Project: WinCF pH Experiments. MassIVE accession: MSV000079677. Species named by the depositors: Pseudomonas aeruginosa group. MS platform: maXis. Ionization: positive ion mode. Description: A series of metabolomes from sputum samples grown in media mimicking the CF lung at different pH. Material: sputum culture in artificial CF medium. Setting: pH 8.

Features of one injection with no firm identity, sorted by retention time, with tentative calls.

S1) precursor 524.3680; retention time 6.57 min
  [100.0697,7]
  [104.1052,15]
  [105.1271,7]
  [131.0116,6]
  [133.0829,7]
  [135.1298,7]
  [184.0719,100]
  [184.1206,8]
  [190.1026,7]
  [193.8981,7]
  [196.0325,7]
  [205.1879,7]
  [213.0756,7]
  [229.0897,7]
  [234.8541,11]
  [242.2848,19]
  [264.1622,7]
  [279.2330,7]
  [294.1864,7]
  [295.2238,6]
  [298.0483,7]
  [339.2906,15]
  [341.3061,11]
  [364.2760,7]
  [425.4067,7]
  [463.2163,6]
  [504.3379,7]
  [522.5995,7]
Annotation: Tentative composition C26H55NO7P+. This scan alone may not settle the call.
Peak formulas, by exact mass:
  184.0719 C9H12O4+•
  242.2848 C16H36N+
  279.2330 C18H31O2+
  339.2906 C21H39O3+
  341.3061 C21H41O3+

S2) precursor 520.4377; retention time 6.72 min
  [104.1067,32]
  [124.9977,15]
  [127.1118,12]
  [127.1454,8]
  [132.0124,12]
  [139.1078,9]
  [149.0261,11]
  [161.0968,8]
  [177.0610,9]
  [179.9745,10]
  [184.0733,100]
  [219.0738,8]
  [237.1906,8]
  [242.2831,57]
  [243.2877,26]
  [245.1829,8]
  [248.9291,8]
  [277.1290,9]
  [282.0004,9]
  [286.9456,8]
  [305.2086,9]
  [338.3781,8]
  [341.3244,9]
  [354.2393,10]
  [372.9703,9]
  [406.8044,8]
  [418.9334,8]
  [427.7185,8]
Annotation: Low-mass fragments fit 104.1067 C5H14NO+. Possible markers: 104.1067 (choline). Formula candidates: C29H62NO4S+ (58% of fragment height).

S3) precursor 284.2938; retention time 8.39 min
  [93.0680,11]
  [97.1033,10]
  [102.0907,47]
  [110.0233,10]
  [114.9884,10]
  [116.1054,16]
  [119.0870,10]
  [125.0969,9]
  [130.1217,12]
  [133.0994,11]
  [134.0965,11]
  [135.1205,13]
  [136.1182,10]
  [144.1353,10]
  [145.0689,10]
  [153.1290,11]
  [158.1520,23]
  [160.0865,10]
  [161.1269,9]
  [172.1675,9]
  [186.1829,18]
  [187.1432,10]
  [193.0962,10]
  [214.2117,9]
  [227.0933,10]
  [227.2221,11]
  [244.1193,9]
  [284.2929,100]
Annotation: Tentative composition C18H38NO+.
